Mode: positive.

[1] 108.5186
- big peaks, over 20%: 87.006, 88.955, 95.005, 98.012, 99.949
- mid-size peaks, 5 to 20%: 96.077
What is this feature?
Reads as inorganic or metal-containing ion. This scan alone may not settle the call. Retention time: 598 s.

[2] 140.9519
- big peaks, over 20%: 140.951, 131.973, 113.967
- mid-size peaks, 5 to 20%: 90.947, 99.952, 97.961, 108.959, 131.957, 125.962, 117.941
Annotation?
Reads as inorganic or metal-containing ion. This scan alone may not settle the call. Retention time: 601 s.

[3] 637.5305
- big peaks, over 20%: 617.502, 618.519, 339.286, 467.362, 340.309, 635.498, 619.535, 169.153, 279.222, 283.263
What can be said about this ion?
Ion formula probably C39H71O6+. What was isolated is the M+2 isotope of that ion. Retention time: 584 s.

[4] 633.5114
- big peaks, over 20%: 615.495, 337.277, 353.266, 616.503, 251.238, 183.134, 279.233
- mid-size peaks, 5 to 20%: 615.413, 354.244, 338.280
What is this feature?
Ion formula probably C39H69O6+. This scan alone may not settle the call. Retention time: 515 s.
Peak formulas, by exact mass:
- 615.495: C39H67O5+ (loss of H2O)
- 353.266: C21H37O4+
- 337.277: C21H37O3+
- 279.233: C18H31O2+
- 251.238: C17H31O+

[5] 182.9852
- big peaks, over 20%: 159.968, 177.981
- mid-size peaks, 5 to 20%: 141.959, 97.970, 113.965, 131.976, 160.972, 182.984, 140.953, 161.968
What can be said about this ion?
Reads as inorganic or metal-containing ion. Retention time: 598 s.

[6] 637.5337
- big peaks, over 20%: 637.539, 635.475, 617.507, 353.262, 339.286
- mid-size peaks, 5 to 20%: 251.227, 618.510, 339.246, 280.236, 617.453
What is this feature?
No annotation. Retention time: 581 s.

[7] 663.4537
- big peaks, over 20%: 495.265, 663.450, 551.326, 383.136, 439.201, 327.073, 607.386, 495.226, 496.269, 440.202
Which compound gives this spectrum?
[M+H]+ of C42H63O4P, probably Tris(2,4-di-tert-butylphenyl)phosphate, CC(C)(C)c1ccc(OP(=O)(Oc2ccc(C(C)(C)C)cc2C(C)(C)C)Oc2ccc(C(C)(C)C)cc2C(C)(C)C)c(C(C)(C)C)c1. Retention time: 534 s.
Candidates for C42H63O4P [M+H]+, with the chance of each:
- Tris(2,4-di-tert-butylphenyl)phosphate, CC(C)(C)c1ccc(OP(=O)(Oc2ccc(C(C)(C)C)cc2C(C)(C)C)Oc2ccc(C(C)(C)C)cc2C(C)(C)C)c(C(C)(C)C)c1 0.81
- other 0.19
Peak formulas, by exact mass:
- 663.450: precursor
- 607.386: C38H56O4P+ (loss of C4H8)
- 551.326: C34H48O4P+ (loss of C8H16)
- 495.265: C30H40O4P+ (loss of C12H24)
- 439.201: C26H32O4P+

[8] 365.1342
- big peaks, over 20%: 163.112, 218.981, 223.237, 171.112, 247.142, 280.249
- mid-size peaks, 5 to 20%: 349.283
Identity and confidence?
Ion formula probably C20H22NaO5+. This ion alone may not settle the call. Retention time: 569 s.

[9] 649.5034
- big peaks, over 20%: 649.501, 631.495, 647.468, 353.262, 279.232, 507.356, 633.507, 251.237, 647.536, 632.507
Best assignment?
Precursor loses H2O to 631.495. Retention time: 524 s.

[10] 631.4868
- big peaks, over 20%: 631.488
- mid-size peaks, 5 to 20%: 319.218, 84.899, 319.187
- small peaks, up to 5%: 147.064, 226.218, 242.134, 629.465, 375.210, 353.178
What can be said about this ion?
Ion formula probably C37H68NaO6+. This ion alone may not settle the call. Retention time: 587 s.

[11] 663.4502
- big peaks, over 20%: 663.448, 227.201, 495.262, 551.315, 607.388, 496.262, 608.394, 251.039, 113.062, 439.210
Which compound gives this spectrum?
Composition C42H64O4P+; not identified further. This scan alone may not settle the call. Retention time: 537 s.

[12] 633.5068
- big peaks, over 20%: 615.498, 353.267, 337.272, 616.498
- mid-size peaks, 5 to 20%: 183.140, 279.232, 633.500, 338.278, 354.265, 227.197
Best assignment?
C39H69O6+; most likely C39H68O6 as [M+H]+. No structure assigned. Retention time: 516 s.
Peak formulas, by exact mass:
- 615.498: C39H67O5+ (loss of H2O)
- 353.267: C21H37O4+
- 337.272: C21H37O3+
- 279.232: C18H31O2+
- 183.140: C11H19O2+

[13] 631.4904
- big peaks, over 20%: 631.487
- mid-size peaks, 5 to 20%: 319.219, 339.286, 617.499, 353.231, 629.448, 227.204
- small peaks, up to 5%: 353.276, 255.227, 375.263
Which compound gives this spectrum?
Ion formula probably C37H68NaO6+. This ion alone may not settle the call. Retention time: 579 s.

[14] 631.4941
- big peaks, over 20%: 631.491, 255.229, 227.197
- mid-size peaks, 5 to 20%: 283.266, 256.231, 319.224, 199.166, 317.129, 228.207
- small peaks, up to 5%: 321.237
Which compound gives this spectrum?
Ion formula probably C37H68NaO6+. Retention time: 575 s.
Peak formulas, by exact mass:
- 631.491: precursor
- 321.237: C18H34NaO3+
- 283.266: C18H35O2+
- 255.229: C16H31O2+

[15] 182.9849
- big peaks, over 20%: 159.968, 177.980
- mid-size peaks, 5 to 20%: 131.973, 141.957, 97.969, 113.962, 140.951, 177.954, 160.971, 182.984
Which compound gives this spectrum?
Reads as inorganic or metal-containing ion. Retention time: 599 s.

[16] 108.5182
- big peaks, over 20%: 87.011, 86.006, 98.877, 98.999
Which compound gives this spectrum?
Reads as inorganic or metal-containing ion. This scan alone may not settle the call. Retention time: 599 s.

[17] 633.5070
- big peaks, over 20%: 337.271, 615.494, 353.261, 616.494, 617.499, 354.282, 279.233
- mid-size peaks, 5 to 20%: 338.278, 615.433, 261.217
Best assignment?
Ion formula probably C39H69O6+. Retention time: 513 s.
Peak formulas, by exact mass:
- 615.494: C39H67O5+ (loss of H2O)
- 337.271: C21H37O3+
- 279.233: C18H31O2+

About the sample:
Species: Homo sapiens
MS platform: maXis
Extract: 80% methanol
Clinical group: deceased
Treatment: decomposition of donor body outdoors
Method: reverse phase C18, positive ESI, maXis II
Material: skin swab
Data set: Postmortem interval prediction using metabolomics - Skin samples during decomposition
